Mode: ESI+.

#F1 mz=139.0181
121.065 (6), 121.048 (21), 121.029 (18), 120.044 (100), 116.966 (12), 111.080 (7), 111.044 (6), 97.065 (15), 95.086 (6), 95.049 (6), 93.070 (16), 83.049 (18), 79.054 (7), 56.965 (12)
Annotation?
Formula: undetermined. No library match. Observed at 3.6 min.

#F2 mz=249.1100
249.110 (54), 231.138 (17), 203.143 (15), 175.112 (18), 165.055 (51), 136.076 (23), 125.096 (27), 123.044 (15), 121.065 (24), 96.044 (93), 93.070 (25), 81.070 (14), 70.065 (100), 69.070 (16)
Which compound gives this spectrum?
Low-mass fragments fit 125.096 C8H13O+, 123.044 C7H7O2+, 121.065 C8H9O+, 96.044 C5H6NO+, 93.070 C7H9+, 81.070 C6H9+, 70.065 C4H8N+, 69.070 C5H9+. Formula: undetermined. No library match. Observed at 3.6 min.

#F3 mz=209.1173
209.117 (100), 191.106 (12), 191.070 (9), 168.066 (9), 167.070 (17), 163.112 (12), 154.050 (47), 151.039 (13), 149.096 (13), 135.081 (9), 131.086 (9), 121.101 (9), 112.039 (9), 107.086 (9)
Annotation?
Losses from the precursor: H2O to 191.106, C3H6 to 167.070, CH2O2 to 163.112, C2H4O2 to 149.096. Low-mass fragments fit 163.112 C11H15O+, 149.096 C10H13O+, 135.081 C9H11O+, 131.086 C10H11+, 121.101 C9H13+, 107.086 C8H11+. Formula: undetermined. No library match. Observed at 3.6 min.

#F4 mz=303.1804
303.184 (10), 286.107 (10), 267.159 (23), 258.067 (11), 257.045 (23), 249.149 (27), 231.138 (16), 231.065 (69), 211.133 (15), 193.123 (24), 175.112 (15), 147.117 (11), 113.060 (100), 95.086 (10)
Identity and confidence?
Tentative composition C15H27O6+. A better scan would help confirm this. (p = 0.84). Observed at 3.6 min.
Possible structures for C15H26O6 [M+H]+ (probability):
ascr#3, CC(CCCCC=CC(=O)O)OC1OC(C)C(O)CC1O, p=0.11
oscr#3, CC1OC(OCCCCCCC=CC(=O)O)C(O)CC1O, p=0.03
other, p=0.86
Assigned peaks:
95.086: C7H11+
113.060: C6H9O2+
147.117: C11H15+
175.112: C12H15O+
193.123: C12H17O2+
211.133: C12H19O3+
231.138: C15H19O2+
249.149: C15H21O3+
267.159: C15H23O4+
303.184: C15H27O6+ (precursor)

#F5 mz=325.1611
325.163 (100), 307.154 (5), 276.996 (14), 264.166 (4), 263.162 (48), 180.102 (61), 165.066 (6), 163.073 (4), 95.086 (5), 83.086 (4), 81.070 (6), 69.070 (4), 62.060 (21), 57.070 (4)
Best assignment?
Low-mass fragments fit 95.086 C7H11+, 83.086 C6H11+, 81.070 C6H9+, 69.070 C5H9+, 62.060 C2H8NO+, 57.070 C4H9+. Formula: undetermined. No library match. Observed at 3.6 min.

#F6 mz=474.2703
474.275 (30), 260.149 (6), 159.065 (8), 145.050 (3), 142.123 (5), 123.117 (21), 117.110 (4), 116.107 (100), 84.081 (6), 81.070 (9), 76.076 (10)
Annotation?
Tentative composition C23H40NO9+. (p = 0.51). Observed at 3.6 min.
Assigned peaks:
76.076: C3H10NO+
81.070: C6H9+
84.081: C5H10N+
116.107: C6H14NO+
123.117: C9H15+
142.123: C8H16NO+
159.065: C7H11O4+
260.149: C12H22NO5+
474.275: C23H40NO9+ (precursor)

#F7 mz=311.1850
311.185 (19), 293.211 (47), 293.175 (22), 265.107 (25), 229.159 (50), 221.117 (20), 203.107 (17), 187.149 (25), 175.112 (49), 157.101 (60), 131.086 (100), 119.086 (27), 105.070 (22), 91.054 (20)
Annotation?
Ion C17H27O5+, likely [M+H]+ of C17H26O5; structure open. A better scan would help confirm this. (p = 0.79). Observed at 3.6 min.
Assigned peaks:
91.054: C7H7+
105.070: C8H9+
119.086: C9H11+
131.086: C10H11+
157.101: C12H13+
175.112: C12H15O+
187.149: C14H19+
221.117: C13H17O3+
229.159: C16H21O+
293.175: C17H25O4+
311.185: C17H27O5+ (precursor)

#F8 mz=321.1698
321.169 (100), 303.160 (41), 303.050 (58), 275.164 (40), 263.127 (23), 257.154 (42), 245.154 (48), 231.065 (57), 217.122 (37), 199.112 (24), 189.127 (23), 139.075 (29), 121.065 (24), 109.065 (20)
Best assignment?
Ion C18H25O5+, likely [M+H]+ of C18H24O5; structure open. A better scan would help confirm this. (p = 0.81). Observed at 3.6 min.
Assigned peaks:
109.065: C7H9O+
121.065: C8H9O+
139.075: C8H11O2+
189.127: C13H17O+
199.112: C14H15O+
217.122: C14H17O2+
245.154: C16H21O2+
257.154: C17H21O2+
263.127: C15H19O4+
275.164: C17H23O3+
303.160: C18H23O4+
321.169: C18H25O5+ (precursor)

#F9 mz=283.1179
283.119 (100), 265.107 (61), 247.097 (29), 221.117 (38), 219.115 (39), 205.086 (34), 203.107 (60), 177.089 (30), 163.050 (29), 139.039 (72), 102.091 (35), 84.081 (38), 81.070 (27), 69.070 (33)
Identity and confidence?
Losses from the precursor: H2O to 265.107, 2 H2O to 247.097. Low-mass fragments fit 139.039 C7H7O3+, 102.091 C5H12NO+, 84.081 C5H10N+, 81.070 C6H9+, 69.070 C5H9+. Formula: undetermined. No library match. Observed at 3.6 min.

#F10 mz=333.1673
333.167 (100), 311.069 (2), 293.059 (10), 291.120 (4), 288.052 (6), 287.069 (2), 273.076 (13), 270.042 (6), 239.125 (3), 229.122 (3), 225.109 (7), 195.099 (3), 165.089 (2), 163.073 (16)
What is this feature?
Losses from the precursor: C3H6 to 291.120. Formula: undetermined. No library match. Observed at 3.7 min.

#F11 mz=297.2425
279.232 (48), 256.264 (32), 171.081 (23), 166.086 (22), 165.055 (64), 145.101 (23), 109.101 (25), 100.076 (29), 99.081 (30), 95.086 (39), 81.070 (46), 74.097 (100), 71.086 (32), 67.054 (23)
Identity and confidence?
The ion is C18H33O3+. (p = 0.99). Observed at 3.7 min.
Assigned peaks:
67.054: C5H7+
71.086: C5H11+
81.070: C6H9+
95.086: C7H11+
99.081: C6H11O+
109.101: C8H13+
145.101: C11H13+
279.232: C18H31O2+

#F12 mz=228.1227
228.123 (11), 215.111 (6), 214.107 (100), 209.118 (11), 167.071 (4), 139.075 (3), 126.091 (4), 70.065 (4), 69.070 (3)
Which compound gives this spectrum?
Ranked ion formulas (unconfirmed): C11H18NO4+, score 0.40. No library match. Observed at 3.7 min.

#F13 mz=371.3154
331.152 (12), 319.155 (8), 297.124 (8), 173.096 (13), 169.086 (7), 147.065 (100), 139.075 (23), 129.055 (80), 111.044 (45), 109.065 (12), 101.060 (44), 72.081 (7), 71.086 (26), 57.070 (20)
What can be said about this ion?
[M+H]+ of C22H42O4, probably Di(2-ethylhexyl) adipate, CCCCC(CC)COC(=O)CCCCC(=O)OCC(CC)CCCC. (p = 0.84). Observed at 3.7 min.
Possible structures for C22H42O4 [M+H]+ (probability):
Di(2-ethylhexyl) adipate, CCCCC(CC)COC(=O)CCCCC(=O)OCC(CC)CCCC, p=0.84
other, p=0.16
Assigned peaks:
57.070: C4H9+ (piece *CCCC)
71.086: C5H11+
101.060: C5H9O2+
109.065: C7H9O+
111.044: C6H7O2+
129.055: C6H9O3+
139.075: C8H11O2+
147.065: C6H11O4+
169.086: C9H13O3+

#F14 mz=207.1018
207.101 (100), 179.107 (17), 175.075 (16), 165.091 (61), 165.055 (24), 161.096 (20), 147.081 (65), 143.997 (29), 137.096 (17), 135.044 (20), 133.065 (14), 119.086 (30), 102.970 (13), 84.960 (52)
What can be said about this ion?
Losses from the precursor: C2H2O to 165.091, C3H6 to 165.055, CH2O2 to 161.096, C2H4O2 to 147.081. Low-mass fragments fit 137.096 C9H13O+, 119.086 C9H11+. Formula: undetermined. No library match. Observed at 3.7 min.

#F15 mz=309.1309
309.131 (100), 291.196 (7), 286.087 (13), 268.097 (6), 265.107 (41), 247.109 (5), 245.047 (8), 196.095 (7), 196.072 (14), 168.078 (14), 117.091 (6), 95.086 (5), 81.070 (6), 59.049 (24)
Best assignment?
Tentative composition C14H22NaO6+. Another ion of the same compound would help confirm this. Observed at 3.7 min.

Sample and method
Source: Alternaria
Acquired on: Q Exactive
Method: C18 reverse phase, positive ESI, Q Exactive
Material: fungal culture extract
Time: 3 weeks
Extract: ethyl acetate
Dataset: Chemical and Genetic Fungal Diversity
Keywords: LCMS, ALTERNARIA
Repository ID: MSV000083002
